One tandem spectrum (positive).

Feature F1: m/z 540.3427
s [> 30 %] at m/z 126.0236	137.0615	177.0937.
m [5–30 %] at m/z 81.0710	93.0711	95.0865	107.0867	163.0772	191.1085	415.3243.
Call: Small ions: 95.0865 C7H11+. No confident formula. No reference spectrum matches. Retention time: 6.3 min.

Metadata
Source: Mus musculus
MS platform: Q Exactive
Title: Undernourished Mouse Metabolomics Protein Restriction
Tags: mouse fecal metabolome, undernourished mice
